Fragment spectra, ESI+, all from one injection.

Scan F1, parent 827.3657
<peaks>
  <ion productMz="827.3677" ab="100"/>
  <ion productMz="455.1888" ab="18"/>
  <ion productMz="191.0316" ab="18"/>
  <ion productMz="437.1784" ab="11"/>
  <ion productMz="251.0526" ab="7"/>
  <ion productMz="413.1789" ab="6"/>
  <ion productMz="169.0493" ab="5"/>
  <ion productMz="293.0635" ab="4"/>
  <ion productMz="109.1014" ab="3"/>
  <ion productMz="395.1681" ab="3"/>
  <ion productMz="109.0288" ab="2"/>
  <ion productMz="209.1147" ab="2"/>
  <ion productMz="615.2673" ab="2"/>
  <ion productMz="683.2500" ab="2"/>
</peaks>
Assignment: Peaks explained: 413.1789 C18H30NaO9+, 293.0635 C12H14NaO7+, 251.0526 C10H12NaO6+, 191.0316 C8H8NaO4+, 169.0493 C8H9O4+, 109.1014 C8H13+. C38H60NaO18+; most likely C38H60O18 as [M+Na]+. No structure assigned. Elutes at 419 s.

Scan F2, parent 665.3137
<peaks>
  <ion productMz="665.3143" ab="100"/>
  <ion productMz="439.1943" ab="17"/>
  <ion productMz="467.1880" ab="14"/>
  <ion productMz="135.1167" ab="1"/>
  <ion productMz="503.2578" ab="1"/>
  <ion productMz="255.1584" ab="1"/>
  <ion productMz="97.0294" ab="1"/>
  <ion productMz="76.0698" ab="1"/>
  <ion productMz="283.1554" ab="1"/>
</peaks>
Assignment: Best ion formula, uncertain: C32H50NaO13+. This scan alone may not settle the call. Elutes at 419 s.
Chance of each structure for C32H50O13 [M+Na]+: Steviolbioside, C=C1CC23CCC4C(C)(C(=O)O)CCCC4(C)C2CCC1(OC1OC(CO)C(O)C(O)C1OC1OC(CO)C(O)C(O)C1O)C3: 0.43; not listed: 0.57

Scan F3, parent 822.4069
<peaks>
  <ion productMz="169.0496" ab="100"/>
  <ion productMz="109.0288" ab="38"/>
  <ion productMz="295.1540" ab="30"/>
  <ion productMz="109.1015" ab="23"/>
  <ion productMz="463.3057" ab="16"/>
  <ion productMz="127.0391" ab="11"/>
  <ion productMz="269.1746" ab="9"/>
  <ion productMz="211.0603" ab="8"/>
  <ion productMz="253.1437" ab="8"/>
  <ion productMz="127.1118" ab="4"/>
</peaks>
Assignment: Fragments with one fitting formula: 127.0391 C6H7O3+, 109.1015 C8H13+, 109.0288 C6H5O2+. No formula scored well. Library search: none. Elutes at 420 s.

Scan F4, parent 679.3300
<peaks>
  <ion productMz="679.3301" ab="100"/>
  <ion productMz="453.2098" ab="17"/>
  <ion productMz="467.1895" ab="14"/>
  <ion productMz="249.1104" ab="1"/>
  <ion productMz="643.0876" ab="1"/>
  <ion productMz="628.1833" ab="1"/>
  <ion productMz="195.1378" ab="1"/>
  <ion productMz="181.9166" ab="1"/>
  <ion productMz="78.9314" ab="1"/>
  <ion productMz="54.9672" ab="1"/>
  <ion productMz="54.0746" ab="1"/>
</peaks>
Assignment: Fragment formulas: 467.1895 C21H32NaO10+, 453.2098 C21H34NaO9+, 249.1104 C12H18NaO4+, 195.1378 C12H19O2+. Best ion formula, uncertain: C33H52NaO13+. Elutes at 420 s.

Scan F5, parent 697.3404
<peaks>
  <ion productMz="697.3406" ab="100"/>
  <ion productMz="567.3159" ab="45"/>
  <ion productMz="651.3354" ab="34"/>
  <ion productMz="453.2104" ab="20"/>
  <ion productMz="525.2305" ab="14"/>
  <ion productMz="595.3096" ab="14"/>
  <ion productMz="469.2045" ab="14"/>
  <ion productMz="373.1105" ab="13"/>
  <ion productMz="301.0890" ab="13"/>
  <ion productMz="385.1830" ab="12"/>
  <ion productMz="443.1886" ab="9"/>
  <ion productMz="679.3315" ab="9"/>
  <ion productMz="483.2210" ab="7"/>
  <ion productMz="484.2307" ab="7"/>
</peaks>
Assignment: Precursor loses H2O to 679.3315. Fragment formulas: 679.3315 C33H52NaO13+, 595.3096 C29H48NaO11+, 567.3159 C28H48NaO10+, 453.2104 C21H34NaO9+. Best ion formula, uncertain: C33H54NaO14+. Elutes at 421 s.

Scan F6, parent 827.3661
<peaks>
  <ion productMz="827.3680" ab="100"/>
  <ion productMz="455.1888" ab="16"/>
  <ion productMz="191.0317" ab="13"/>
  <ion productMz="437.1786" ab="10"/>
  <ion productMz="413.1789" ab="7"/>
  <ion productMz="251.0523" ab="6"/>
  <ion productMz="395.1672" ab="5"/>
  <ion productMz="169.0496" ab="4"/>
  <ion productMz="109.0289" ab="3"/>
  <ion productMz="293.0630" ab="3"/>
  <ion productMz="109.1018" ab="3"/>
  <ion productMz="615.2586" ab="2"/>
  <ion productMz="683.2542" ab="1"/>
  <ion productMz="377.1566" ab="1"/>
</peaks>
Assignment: Fragments: 437.1786 C20H30NaO9+, 413.1789 C18H30NaO9+, 191.0317 C8H8NaO4+, 169.0496 C8H9O4+, 109.1018 C8H13+, 109.0289 C6H5O2+. C38H60NaO18+; most likely C38H60O18 as [M+Na]+. No structure assigned. Elutes at 421 s.

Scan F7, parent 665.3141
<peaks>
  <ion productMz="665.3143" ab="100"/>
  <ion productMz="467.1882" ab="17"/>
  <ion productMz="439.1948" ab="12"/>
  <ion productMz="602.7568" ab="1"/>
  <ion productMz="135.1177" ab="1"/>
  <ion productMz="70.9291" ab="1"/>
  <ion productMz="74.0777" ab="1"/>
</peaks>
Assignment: Best ion formula, uncertain: C32H50NaO13+. This scan alone may not settle the call. Elutes at 421 s.

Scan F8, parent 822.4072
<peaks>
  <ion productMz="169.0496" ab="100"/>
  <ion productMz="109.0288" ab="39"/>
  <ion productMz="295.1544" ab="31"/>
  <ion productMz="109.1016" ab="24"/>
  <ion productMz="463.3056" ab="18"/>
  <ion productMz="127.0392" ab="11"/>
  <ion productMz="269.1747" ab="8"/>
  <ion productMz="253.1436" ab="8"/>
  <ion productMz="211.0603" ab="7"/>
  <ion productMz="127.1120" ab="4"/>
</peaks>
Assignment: Fragments with one fitting formula: 127.0392 C6H7O3+, 109.1016 C8H13+, 109.0288 C6H5O2+. No formula scored well. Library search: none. Elutes at 421 s.

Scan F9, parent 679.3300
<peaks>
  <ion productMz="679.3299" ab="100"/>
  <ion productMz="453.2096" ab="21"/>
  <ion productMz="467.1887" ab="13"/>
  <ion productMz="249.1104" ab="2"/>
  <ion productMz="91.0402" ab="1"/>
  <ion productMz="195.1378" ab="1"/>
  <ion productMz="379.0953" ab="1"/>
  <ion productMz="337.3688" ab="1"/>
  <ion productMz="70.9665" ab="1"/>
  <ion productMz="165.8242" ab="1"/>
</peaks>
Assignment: Fragment formulas: 249.1104 C12H18NaO4+, 195.1378 C12H19O2+, 91.0402 C3H7O3+. Best ion formula, uncertain: C33H52NaO13+. Elutes at 421 s.

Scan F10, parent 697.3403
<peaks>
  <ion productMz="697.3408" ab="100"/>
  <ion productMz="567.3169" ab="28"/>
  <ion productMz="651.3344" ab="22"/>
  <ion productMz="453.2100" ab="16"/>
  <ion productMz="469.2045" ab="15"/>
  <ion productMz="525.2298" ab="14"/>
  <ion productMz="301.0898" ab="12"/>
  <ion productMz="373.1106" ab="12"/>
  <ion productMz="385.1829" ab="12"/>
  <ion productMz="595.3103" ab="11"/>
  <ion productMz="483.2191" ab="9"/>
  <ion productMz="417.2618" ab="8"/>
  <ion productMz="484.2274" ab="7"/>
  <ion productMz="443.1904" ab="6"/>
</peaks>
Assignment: Ion formula C33H54NaO14+; adduct and structure open. This ion alone may not settle the call. Elutes at 422 s.

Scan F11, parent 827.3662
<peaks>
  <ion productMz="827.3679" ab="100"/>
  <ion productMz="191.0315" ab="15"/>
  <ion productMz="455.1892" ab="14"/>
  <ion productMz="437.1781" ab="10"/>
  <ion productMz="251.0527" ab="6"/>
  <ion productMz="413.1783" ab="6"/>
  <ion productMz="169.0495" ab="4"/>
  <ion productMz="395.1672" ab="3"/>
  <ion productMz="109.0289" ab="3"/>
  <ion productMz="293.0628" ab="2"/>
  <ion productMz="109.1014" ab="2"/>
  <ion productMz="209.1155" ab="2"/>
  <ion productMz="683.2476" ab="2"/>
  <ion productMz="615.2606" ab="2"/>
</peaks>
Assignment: C38H60NaO18+; most likely C38H60O18 as [M+Na]+. No structure assigned. Elutes at 422 s.

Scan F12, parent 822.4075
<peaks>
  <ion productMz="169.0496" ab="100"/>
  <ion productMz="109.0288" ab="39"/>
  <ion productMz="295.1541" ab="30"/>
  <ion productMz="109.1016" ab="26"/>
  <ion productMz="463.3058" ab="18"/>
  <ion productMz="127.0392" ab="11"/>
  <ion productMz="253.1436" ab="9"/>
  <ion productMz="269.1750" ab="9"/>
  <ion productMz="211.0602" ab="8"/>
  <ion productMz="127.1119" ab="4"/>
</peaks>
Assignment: Fragments with one fitting formula: 127.0392 C6H7O3+, 109.1016 C8H13+, 109.0288 C6H5O2+. No formula scored well. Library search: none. Elutes at 422 s.

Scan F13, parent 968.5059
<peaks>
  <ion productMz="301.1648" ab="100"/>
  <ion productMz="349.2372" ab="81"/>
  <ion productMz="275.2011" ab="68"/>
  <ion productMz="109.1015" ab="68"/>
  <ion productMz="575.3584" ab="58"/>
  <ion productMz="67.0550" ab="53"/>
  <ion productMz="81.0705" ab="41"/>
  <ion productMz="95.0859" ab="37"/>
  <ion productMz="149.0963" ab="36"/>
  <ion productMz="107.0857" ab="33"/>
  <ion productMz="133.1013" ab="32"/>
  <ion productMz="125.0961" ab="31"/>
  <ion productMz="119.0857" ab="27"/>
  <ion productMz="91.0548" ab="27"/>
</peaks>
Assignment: Fragments with one fitting formula: 149.0963 C10H13O+, 133.1013 C10H13+, 125.0961 C8H13O+, 119.0857 C9H11+, 109.1015 C8H13+, 107.0857 C8H11+, 95.0859 C7H11+, 81.0705 C6H9+. No formula scored well. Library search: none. Elutes at 423 s.

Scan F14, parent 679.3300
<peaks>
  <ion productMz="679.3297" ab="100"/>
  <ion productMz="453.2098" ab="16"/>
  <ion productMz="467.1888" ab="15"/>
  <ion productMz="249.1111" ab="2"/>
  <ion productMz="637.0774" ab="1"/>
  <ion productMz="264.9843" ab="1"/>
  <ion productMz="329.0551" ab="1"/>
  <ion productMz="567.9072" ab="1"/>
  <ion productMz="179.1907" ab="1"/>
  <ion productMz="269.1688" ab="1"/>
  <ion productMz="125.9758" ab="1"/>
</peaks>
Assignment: Assigned ions: 453.2098 C21H34NaO9+, 264.9843 C7H5O11+, 249.1111 C12H18NaO4+. Best ion formula, uncertain: C33H52NaO13+. Elutes at 423 s.

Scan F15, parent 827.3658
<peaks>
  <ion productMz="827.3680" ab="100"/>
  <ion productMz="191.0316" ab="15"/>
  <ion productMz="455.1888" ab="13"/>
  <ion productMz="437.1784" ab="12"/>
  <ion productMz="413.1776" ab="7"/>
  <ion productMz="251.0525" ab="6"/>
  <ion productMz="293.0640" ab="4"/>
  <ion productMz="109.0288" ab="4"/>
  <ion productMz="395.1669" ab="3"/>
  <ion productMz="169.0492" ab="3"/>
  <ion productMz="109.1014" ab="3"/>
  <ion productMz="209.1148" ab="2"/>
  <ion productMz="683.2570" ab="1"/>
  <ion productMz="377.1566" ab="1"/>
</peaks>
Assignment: Fragment formulas: 251.0525 C10H12NaO6+, 191.0316 C8H8NaO4+. C38H60NaO18+; most likely C38H60O18 as [M+Na]+. No structure assigned. Elutes at 423 s.

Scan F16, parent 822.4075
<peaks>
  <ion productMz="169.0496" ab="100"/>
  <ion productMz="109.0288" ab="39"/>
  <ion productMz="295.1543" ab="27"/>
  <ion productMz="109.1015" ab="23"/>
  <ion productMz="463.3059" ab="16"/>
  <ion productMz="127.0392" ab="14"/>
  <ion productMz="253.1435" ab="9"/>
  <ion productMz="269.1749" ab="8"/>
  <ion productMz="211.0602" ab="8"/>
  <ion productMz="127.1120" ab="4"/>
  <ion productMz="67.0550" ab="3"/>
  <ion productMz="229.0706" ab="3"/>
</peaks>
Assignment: Fragments with one fitting formula: 127.0392 C6H7O3+, 109.1015 C8H13+, 109.0288 C6H5O2+. No formula scored well. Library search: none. Elutes at 424 s.

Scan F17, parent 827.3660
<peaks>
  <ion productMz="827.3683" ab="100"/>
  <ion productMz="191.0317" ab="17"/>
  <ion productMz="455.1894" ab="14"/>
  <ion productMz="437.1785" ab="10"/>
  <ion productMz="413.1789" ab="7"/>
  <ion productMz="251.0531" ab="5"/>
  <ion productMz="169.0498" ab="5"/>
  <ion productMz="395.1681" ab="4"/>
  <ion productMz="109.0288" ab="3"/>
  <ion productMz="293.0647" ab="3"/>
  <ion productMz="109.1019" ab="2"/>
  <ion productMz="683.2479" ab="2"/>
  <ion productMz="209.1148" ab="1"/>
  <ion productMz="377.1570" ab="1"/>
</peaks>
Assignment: Peaks explained: 455.1894 C20H32NaO10+, 191.0317 C8H8NaO4+. C38H60NaO18+; most likely C38H60O18 as [M+Na]+. No structure assigned. Elutes at 424 s.

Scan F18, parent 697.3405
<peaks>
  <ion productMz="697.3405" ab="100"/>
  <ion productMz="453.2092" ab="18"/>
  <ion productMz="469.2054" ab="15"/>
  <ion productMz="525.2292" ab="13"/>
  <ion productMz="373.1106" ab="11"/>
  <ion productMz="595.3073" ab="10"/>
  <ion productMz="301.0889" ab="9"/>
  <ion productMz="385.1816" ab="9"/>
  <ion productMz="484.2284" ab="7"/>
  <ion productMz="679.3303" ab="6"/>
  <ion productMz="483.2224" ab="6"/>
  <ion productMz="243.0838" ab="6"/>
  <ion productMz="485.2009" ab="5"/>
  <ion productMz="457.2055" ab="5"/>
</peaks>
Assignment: Ion formula C33H54NaO14+; adduct and structure open. This ion alone may not settle the call. Elutes at 424 s.

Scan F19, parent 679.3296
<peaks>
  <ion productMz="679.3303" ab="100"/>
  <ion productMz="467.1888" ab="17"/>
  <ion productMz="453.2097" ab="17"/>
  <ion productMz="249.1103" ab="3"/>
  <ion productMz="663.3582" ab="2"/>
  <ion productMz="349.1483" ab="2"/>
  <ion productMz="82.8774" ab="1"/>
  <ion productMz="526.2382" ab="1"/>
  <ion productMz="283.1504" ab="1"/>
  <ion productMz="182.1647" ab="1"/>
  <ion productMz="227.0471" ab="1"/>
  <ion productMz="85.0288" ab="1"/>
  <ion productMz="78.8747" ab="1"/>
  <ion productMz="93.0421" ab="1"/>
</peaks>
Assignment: Peaks explained: 349.1483 C13H26NaO9+, 249.1103 C12H18NaO4+, 85.0288 C4H5O2+. Best ion formula, uncertain: C33H52NaO13+. Elutes at 425 s.

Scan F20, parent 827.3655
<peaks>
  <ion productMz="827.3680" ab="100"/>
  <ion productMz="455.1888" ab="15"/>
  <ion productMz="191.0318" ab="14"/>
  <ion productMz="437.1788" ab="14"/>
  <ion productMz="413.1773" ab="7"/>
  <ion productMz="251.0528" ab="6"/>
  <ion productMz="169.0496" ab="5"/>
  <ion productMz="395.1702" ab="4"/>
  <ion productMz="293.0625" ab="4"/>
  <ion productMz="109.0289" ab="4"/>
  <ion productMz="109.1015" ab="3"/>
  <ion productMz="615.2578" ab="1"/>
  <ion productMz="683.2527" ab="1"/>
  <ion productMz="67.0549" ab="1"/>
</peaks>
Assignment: Fragments: 437.1788 C20H30NaO9+, 413.1773 C27H25O4+, 251.0528 C10H12NaO6+, 191.0318 C8H8NaO4+. C38H60NaO18+; most likely C38H60O18 as [M+Na]+. No structure assigned. Elutes at 426 s.

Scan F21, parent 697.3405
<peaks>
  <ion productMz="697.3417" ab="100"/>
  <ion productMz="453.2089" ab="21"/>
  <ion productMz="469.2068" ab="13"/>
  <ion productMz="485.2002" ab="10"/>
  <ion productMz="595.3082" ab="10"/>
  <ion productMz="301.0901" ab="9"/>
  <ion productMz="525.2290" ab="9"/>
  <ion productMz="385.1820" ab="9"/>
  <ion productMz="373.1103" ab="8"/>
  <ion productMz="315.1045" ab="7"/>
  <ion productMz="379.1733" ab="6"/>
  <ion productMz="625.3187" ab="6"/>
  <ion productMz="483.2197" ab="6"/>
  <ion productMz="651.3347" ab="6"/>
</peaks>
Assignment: Ion formula C33H54NaO14+; adduct and structure open. This ion alone may not settle the call. Elutes at 426 s.

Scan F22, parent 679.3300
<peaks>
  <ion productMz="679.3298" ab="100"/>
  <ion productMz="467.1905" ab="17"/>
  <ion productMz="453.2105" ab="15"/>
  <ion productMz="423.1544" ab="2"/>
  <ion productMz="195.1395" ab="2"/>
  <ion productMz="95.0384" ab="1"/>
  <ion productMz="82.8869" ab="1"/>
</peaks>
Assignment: Peaks explained: 467.1905 C21H32NaO10+, 453.2105 C21H34NaO9+, 195.1395 C12H19O2+. Best ion formula, uncertain: C33H52NaO13+. Elutes at 427 s.

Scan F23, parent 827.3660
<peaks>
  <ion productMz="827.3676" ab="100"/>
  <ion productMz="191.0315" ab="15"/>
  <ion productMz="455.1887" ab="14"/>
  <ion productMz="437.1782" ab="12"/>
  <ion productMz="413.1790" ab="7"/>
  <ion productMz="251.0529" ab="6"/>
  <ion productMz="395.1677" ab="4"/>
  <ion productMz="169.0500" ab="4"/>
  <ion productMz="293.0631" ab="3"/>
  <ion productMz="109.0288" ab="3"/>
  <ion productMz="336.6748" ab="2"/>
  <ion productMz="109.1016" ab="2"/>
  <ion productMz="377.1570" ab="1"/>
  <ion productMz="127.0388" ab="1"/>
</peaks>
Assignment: Fragment formulas: 413.1790 C18H30NaO9+, 251.0529 C10H12NaO6+, 191.0315 C8H8NaO4+, 169.0500 C8H9O4+. C38H60NaO18+; most likely C38H60O18 as [M+Na]+. No structure assigned. Elutes at 427 s.

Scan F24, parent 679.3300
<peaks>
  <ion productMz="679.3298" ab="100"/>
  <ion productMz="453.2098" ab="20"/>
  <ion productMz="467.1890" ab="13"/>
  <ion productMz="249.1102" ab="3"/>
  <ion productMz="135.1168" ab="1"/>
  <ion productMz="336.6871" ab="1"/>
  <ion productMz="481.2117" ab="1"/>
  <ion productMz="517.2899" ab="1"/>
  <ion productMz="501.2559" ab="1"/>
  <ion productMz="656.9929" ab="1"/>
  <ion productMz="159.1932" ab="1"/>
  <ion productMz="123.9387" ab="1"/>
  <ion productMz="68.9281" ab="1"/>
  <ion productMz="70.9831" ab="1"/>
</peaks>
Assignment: Peaks explained: 501.2559 C21H41O13+, 453.2098 C21H34NaO9+, 249.1102 C12H18NaO4+, 135.1168 C10H15+. Best ion formula, uncertain: C33H52NaO13+. Elutes at 428 s.

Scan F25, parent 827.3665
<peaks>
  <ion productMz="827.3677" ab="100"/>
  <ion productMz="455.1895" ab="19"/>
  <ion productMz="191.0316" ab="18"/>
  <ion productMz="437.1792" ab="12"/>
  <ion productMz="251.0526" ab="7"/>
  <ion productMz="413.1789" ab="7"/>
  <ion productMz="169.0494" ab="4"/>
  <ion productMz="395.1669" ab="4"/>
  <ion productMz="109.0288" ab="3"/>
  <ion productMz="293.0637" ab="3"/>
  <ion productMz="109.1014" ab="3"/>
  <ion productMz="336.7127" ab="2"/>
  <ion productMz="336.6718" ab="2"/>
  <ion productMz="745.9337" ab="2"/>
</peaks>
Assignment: Fragments: 455.1895 C20H32NaO10+, 437.1792 C20H30NaO9+, 191.0316 C8H8NaO4+. C38H60NaO18+; most likely C38H60O18 as [M+Na]+. No structure assigned. Elutes at 428 s.

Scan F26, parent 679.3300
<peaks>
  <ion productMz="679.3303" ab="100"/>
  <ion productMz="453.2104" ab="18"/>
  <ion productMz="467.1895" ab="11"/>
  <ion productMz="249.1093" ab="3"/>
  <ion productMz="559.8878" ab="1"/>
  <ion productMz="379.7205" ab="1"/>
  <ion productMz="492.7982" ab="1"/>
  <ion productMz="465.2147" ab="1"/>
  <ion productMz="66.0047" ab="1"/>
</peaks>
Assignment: Peaks explained: 467.1895 C21H32NaO10+, 465.2147 C24H33O9+, 453.2104 C21H34NaO9+. Best ion formula, uncertain: C33H52NaO13+. Elutes at 429 s.

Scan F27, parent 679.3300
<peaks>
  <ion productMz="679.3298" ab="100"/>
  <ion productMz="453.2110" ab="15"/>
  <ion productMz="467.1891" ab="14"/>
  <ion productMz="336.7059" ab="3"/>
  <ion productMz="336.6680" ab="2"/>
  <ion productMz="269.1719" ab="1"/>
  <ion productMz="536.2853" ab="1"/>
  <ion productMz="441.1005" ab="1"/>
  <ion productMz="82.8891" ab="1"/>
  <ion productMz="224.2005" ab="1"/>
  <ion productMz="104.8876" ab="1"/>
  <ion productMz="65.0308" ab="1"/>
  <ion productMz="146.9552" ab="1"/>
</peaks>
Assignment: Best ion formula, uncertain: C33H52NaO13+. Elutes at 430 s.

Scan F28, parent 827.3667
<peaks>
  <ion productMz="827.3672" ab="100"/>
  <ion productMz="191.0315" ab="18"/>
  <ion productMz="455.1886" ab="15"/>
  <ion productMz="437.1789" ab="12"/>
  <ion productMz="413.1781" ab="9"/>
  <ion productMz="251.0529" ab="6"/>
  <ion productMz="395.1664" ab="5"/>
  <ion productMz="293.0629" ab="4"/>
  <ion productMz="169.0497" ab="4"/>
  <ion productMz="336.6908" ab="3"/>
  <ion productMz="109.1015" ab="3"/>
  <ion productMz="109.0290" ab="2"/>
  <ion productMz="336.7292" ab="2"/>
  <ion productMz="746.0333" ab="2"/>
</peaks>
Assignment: Peaks explained: 437.1789 C20H30NaO9+, 251.0529 C10H12NaO6+, 191.0315 C8H8NaO4+. C38H60NaO18+; most likely C38H60O18 as [M+Na]+. No structure assigned. Elutes at 431 s.

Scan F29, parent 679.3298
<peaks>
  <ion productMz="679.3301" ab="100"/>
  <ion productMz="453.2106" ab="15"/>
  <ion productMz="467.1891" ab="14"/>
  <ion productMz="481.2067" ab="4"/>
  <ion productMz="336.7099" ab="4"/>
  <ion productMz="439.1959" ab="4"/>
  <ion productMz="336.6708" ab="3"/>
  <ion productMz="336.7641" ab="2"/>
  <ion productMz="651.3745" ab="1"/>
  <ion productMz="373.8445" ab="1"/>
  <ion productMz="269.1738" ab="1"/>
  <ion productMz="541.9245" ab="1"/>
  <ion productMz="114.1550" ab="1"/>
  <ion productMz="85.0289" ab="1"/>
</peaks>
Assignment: Peaks explained: 481.2067 C22H34NaO10+, 467.1891 C21H32NaO10+, 453.2106 C21H34NaO9+. Best ion formula, uncertain: C33H52NaO13+. Elutes at 432 s.

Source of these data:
Organism or sample type: Cercis canadensis
Acquired on: Orbitrap Fusion
Setting: botanical garden, adult live plants
Data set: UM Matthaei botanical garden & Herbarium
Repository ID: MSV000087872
